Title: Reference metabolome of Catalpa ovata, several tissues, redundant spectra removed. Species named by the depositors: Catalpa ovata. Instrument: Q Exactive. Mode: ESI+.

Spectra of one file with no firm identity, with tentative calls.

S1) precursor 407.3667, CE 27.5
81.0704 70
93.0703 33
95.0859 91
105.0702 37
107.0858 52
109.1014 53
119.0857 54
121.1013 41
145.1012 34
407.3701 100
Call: Tentative formulas, best first: C30H47+ (91% of fragment height). If C30H47+: fragments: 145.1012 C11H13+, 121.1013 C9H13+, 119.0857 C9H11+, 109.1014 C8H13+, 107.0858 C8H11+, 105.0702 C8H9+, 95.0859 C7H11+, 93.0703 C7H9+, 81.0704 C6H9+.

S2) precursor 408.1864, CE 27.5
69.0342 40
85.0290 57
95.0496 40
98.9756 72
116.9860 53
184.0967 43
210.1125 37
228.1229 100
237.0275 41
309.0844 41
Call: Best ion formula, uncertain: C17H30NO10+.
Assigned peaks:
69.0342 = C4H5O+
85.0290 = C4H5O2+
95.0496 = C6H7O+
184.0967 = C9H14NO3+
210.1125 = C11H16NO3+
228.1229 = C11H18NO4+

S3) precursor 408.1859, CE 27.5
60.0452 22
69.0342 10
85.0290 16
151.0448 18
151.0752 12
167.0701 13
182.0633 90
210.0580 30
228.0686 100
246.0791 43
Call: Fragments with one fitting formula: 85.0290 C4H5O2+.

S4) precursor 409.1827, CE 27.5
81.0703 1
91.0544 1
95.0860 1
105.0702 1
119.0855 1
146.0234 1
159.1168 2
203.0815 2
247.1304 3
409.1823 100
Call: Best ion formula, uncertain: C19H30NaO8+.
Assigned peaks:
81.0703 = C6H9+
91.0544 = C7H7+
95.0860 = C7H11+
105.0702 = C8H9+
119.0855 = C9H11+
159.1168 = C12H15+
247.1304 = C13H20NaO3+
409.1823 = C19H30NaO8+ precursor

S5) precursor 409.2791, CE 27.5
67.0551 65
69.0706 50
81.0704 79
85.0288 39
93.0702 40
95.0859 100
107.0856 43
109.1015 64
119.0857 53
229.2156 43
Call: Likely formula C20H40O8 ([M+H]+, ion C20H41O8+).
Assigned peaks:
67.0551 = C5H7+
69.0706 = C5H9+
81.0704 = C6H9+
85.0288 = C4H5O2+
93.0702 = C7H9+
95.0859 = C7H11+
107.0856 = C8H11+
109.1015 = C8H13+
119.0857 = C9H11+
229.2156 = C14H29O2+

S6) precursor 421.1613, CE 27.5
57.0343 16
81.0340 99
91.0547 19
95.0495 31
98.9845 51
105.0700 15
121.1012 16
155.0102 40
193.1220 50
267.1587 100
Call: Tentative formulas, best first: C18H30O9P+ (85% of fragment height); C23H26NaO6+ (85% of fragment height). If right, neutral C18H29O9P, [M+H]+. If C18H30O9P+: assigned ions: 267.1587 C15H23O4+, 193.1220 C12H17O2+, 155.0102 C3H8O5P+, 121.1012 C9H13+, 105.0700 C8H9+, 98.9845 H4O4P+, 95.0495 C6H7O+, 91.0547 C7H7+, 81.0340 C5H5O+, 57.0343 C3H5O+.

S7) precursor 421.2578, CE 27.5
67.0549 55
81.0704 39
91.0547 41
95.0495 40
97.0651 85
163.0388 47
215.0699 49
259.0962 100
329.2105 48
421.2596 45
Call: Composition C24H37O6+; not identified further.
Assigned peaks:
67.0549 = C5H7+
81.0704 = C6H9+
91.0547 = C7H7+
95.0495 = C6H7O+
97.0651 = C6H9O+
163.0388 = C9H7O3+
215.0699 = C13H11O3+
329.2105 = C21H29O3+
421.2596 = C24H37O6+ precursor

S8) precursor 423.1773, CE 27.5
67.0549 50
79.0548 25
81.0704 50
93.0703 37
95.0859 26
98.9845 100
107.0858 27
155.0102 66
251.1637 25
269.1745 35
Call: Fragments with one fitting formula: 107.0858 C8H11+, 95.0859 C7H11+, 93.0703 C7H9+, 81.0704 C6H9+, 79.0548 C6H7+.

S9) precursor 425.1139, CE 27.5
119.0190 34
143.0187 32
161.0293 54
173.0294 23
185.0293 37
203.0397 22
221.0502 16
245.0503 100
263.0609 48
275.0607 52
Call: Mass differences fit C6H10O5 to 263.0609, C6H12O6 to 245.0503. Tentative formulas, best first: C20H22N2NaO5S+ (94% of fragment height).

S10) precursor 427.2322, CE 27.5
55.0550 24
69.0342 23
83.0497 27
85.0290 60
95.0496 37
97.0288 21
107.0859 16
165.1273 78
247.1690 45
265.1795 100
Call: Likely formula C22H34O8 ([M+H]+, ion C22H35O8+).
Assigned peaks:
55.0550 = C4H7+
69.0342 = C4H5O+
83.0497 = C5H7O+
85.0290 = C4H5O2+
95.0496 = C6H7O+
97.0288 = C5H5O2+
107.0859 = C8H11+
165.1273 = C11H17O+
247.1690 = C16H23O2+
265.1795 = C16H25O3+

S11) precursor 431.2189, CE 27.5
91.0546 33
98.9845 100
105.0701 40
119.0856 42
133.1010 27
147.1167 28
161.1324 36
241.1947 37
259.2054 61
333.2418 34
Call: Likely the lipid LPA 18:4 (C21H35O7P, [M+H]+).
Assigned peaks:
91.0546 = C7H7+
98.9845 = H4O4P+
105.0701 = C8H9+
119.0856 = C9H11+
133.1010 = C10H13+
147.1167 = C11H15+
161.1324 = C12H17+
241.1947 = C18H25+
259.2054 = C18H27O+
333.2418 = C21H33O3+

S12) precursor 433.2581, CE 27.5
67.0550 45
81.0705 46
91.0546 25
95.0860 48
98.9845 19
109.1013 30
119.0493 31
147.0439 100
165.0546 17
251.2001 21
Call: Likely formula C25H36O6 ([M+H]+, ion C25H37O6+).
Assigned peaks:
67.0550 = C5H7+
81.0705 = C6H9+
91.0546 = C7H7+
95.0860 = C7H11+
109.1013 = C8H13+
119.0493 = C8H7O+
147.0439 = C9H7O2+
165.0546 = C9H9O3+
251.2001 = C16H27O2+

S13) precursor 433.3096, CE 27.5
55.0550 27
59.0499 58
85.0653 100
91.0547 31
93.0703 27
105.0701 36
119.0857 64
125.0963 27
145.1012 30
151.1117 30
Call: Best ion formula, uncertain: C30H41O2+.
Structure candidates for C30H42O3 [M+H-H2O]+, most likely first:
CC(C=CC=C(C)C=CC1=C(C)CC(O)CC1(C)C)=CC=CC=C(C)C=CC(=O)C(C)(C)O: 6%
CC(C=CC=C(C)C=CC12OC1(C)CC(O)CC2(C)C)=CC=CC=C(C)C=CC=C(C)CO (in silico): 5%
none of these: 89%
Assigned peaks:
55.0550 = C4H7+
59.0499 = C3H7O+
85.0653 = C5H9O+
91.0547 = C7H7+
93.0703 = C7H9+
105.0701 = C8H9+
119.0857 = C9H11+
125.0963 = C8H13O+
145.1012 = C11H13+
151.1117 = C10H15O+

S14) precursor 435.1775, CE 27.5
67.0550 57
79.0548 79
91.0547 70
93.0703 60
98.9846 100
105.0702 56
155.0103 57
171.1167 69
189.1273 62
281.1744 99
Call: Fragments with one fitting formula: 171.1167 C13H15+, 105.0702 C8H9+, 93.0703 C7H9+, 91.0547 C7H7+. Possible markers: 91.0547 (benzyl or tropylium).

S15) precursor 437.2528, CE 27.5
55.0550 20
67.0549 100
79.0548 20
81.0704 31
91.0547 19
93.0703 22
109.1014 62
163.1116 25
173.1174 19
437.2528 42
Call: Best ion formula, uncertain: C24H37O7+.
Assigned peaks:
55.0550 = C4H7+
67.0549 = C5H7+
79.0548 = C6H7+
81.0704 = C6H9+
91.0547 = C7H7+
93.0703 = C7H9+
109.1014 = C8H13+
163.1116 = C11H15O+
173.1174 = C9H17O3+
437.2528 = C24H37O7+ precursor

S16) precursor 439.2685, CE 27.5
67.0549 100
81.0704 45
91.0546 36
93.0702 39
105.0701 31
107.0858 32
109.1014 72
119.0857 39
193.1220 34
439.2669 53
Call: Likely formula C24H38O7 ([M+H]+, ion C24H39O7+).
Assigned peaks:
67.0549 = C5H7+
81.0704 = C6H9+
91.0546 = C7H7+
93.0702 = C7H9+
105.0701 = C8H9+
107.0858 = C8H11+
109.1014 = C8H13+
119.0857 = C9H11+
193.1220 = C12H17O2+
439.2669 = C24H39O7+ precursor

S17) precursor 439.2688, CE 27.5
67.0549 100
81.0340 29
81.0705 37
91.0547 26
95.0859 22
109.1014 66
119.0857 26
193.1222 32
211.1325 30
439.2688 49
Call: Likely formula C24H38O7 ([M+H]+, ion C24H39O7+).
Assigned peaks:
67.0549 = C5H7+
81.0340 = C5H5O+
81.0705 = C6H9+
91.0547 = C7H7+
95.0859 = C7H11+
109.1014 = C8H13+
119.0857 = C9H11+
193.1222 = C12H17O2+
211.1325 = C12H19O3+
439.2688 = C24H39O7+ precursor

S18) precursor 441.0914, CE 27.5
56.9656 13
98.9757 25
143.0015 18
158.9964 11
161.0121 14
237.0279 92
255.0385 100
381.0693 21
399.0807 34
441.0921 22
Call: Reads as metal adduct ion.

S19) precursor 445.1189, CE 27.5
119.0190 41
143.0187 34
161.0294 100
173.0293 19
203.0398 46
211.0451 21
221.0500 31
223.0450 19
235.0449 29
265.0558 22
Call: Mass differences fit C6H12O6 to 265.0558.

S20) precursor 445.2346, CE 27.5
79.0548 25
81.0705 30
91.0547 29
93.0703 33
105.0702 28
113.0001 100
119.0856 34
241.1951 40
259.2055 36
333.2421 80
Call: Likely formula C22H37O7P ([M+H]+, ion C22H38O7P+).
Structure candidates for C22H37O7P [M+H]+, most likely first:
CCC=CCC=CCC=CCC=CCCCCC(=O)OCC(O)COP(=O)(O)OC (in silico): 8%
CCC=CCC=CCC=CCC=CCCCCC(=O)OC(CO)COP(=O)(O)OC (in silico): 3%
none of these: 89%
Assigned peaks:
79.0548 = C6H7+
81.0705 = C6H9+
91.0547 = C7H7+
93.0703 = C7H9+
105.0702 = C8H9+
113.0001 = CH6O4P+
119.0856 = C9H11+
241.1951 = C18H25+
259.2055 = C18H27O+
333.2421 = C21H33O3+

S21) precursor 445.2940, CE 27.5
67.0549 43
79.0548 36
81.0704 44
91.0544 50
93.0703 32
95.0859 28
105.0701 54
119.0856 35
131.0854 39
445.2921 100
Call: Tentative formulas, best first: C27H41O5+ (85% of fragment height). If C27H41O5+: main product ions: 131.0854 C10H11+, 119.0856 C9H11+, 105.0701 C8H9+, 95.0859 C7H11+, 93.0703 C7H9+, 91.0544 C7H7+, 81.0704 C6H9+, 79.0548 C6H7+, 67.0549 C5H7+.

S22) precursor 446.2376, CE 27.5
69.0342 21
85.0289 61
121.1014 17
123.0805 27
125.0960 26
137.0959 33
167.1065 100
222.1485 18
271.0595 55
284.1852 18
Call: Best ion formula, uncertain: C21H36NO9+.
Assigned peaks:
69.0342 = C4H5O+
85.0289 = C4H5O2+
121.1014 = C9H13+
123.0805 = C8H11O+
125.0960 = C8H13O+
137.0959 = C9H13O+
167.1065 = C10H15O2+
222.1485 = C13H20NO2+
284.1852 = C15H26NO4+

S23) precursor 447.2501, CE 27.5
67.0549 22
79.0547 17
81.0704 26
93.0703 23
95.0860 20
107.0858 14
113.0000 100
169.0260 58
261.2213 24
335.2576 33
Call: Best ion formula, uncertain: C22H40O7P+.
Structure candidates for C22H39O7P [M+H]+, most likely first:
CCC=CCC=CCC=CCCCCCCCC(=O)OCC(O)COP(=O)(O)OC (in silico): 15%
none of these: 85%
Assigned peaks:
67.0549 = C5H7+
79.0547 = C6H7+
81.0704 = C6H9+
93.0703 = C7H9+
95.0860 = C7H11+
107.0858 = C8H11+
113.0000 = CH6O4P+
169.0260 = C4H10O5P+
261.2213 = C18H29O+
335.2576 = C21H35O3+

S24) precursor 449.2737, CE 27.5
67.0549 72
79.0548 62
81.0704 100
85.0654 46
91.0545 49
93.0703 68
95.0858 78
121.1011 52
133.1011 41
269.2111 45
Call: Mass differences fit C6H12O6 to 269.2111. Fragments with one fitting formula: 133.1011 C10H13+, 121.1011 C9H13+, 95.0858 C7H11+, 93.0703 C7H9+, 91.0545 C7H7+, 81.0704 C6H9+. Possible markers: 91.0545 (benzyl or tropylium).

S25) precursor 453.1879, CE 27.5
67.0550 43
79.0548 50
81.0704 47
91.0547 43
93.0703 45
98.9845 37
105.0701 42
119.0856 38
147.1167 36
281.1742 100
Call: Fragments with one fitting formula: 147.1167 C11H15+, 119.0856 C9H11+, 105.0701 C8H9+, 93.0703 C7H9+, 91.0547 C7H7+, 81.0704 C6H9+, 79.0548 C6H7+. Possible markers: 91.0547 (benzyl or tropylium). Tentative formulas, best first: C19H34O10P+ (90% of fragment height); C24H30NaO7+ (90% of fragment height). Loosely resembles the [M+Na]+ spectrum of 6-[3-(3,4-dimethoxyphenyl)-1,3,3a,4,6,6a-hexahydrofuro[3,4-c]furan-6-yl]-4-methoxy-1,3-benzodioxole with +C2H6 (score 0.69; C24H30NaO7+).

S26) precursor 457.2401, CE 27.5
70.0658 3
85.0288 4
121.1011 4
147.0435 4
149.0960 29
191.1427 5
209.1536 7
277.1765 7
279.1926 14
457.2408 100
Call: Best ion formula, uncertain: C19H33N6O7+. The call may need more than this one scan.
Assigned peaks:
70.0658 = C4H8N+
85.0288 = C4H5O2+
121.1011 = C9H13+
147.0435 = C9H7O2+
149.0960 = C10H13O+
191.1427 = C13H19O+
209.1536 = C13H21O2+
457.2408 = C19H33N6O7+ precursor

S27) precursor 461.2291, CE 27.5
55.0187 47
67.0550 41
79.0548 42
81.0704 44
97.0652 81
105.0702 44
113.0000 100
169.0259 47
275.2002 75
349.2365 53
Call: Tentative formulas, best first: C22H38O8P+ (76% of fragment height); C27H34NaO5+ (76% of fragment height). If right, neutral C22H37O8P, [M+H]+. If C22H38O8P+: assigned ions: 349.2365 C21H33O4+, 275.2002 C18H27O2+, 169.0259 C4H10O5P+, 113.0000 CH6O4P+, 105.0702 C8H9+, 97.0652 C6H9O+, 81.0704 C6H9+, 79.0548 C6H7+, 67.0550 C5H7+, 55.0187 C3H3O+.

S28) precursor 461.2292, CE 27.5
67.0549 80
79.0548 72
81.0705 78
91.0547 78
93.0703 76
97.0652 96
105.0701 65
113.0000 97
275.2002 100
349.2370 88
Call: Tentative formulas, best first: C22H38O8P+ (70% of fragment height); C27H34NaO5+ (70% of fragment height). If right, neutral C22H37O8P, [M+H]+. If C22H38O8P+: peaks explained: 349.2370 C21H33O4+, 275.2002 C18H27O2+, 113.0000 CH6O4P+, 105.0701 C8H9+, 97.0652 C6H9O+, 93.0703 C7H9+, 91.0547 C7H7+, 81.0705 C6H9+, 79.0548 C6H7+, 67.0549 C5H7+.

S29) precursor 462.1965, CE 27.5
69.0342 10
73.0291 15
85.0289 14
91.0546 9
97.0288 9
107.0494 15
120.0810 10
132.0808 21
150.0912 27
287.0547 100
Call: Likely formula C20H31NO11 ([M+H]+, ion C20H32NO11+).
Assigned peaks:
69.0342 = C4H5O+
73.0291 = C3H5O2+
85.0289 = C4H5O2+
91.0546 = C7H7+
97.0288 = C5H5O2+
107.0494 = C7H7O+
120.0810 = C8H10N+
132.0808 = C9H10N+
150.0912 = C9H12NO+

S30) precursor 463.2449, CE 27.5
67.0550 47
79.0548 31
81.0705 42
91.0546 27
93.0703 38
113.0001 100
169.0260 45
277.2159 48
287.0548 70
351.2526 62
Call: Fragments with one fitting formula: 93.0703 C7H9+, 91.0546 C7H7+, 79.0548 C6H7+. Possible markers: 91.0546 (benzyl or tropylium).

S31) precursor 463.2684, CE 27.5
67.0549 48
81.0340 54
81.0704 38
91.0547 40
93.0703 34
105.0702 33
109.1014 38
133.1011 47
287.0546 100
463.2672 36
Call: Fragments with one fitting formula: 133.1011 C10H13+, 109.1014 C8H13+, 105.0702 C8H9+, 93.0703 C7H9+, 91.0547 C7H7+, 81.0704 C6H9+, 81.0340 C5H5O+. Possible markers: 91.0547 (benzyl or tropylium).

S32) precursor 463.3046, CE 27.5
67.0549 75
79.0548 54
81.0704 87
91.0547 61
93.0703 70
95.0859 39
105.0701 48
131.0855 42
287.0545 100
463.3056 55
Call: Composition C27H43O6+; not identified further.
Assigned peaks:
67.0549 = C5H7+
79.0548 = C6H7+
81.0704 = C6H9+
91.0547 = C7H7+
93.0703 = C7H9+
95.0859 = C7H11+
105.0701 = C8H9+
131.0855 = C10H11+
463.3056 = C27H43O6+ precursor

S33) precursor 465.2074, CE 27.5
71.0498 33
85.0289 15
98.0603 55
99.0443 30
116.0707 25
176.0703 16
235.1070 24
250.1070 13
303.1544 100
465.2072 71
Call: [M+H]+ of C19H32N2O11; a weak lead is COC1=C(NC(CCC(N)=O)COC2OC(CO)C(O)C(O)C2O)CC(O)(CO)CC1=O or something close to it.
Structure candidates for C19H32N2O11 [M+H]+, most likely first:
COC1=C(NC(CCC(N)=O)COC2OC(CO)C(O)C(O)C2O)CC(O)(CO)CC1=O: 26%
COC1=C(NC(CCC(N)=O)COC2C(CO)OC(O)C(O)C2O)CC(O)(CO)CC1=O: 13%
none of these: 61%
Assigned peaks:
71.0498 = C4H7O+
85.0289 = C4H5O2+
98.0603 = C5H8NO+
99.0443 = C5H7O2+
116.0707 = C5H10NO2+
176.0703 = C10H10NO2+
235.1070 = C12H15N2O3+
250.1070 = C13H16NO4+
303.1544 = C13H23N2O6+
465.2072 = C19H33N2O11+ precursor

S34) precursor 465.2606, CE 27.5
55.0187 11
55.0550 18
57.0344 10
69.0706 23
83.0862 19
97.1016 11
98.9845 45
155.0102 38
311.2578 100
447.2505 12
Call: Likely the lipid LPG 16:1 (C22H43O9P, [M+H-H2O]+).
Assigned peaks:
55.0187 = C3H3O+
55.0550 = C4H7+
57.0344 = C3H5O+
69.0706 = C5H9+
83.0862 = C6H11+
97.1016 = C7H13+
98.9845 = H4O4P+
155.0102 = C3H8O5P+
311.2578 = C19H35O3+
447.2505 = C22H40O7P+
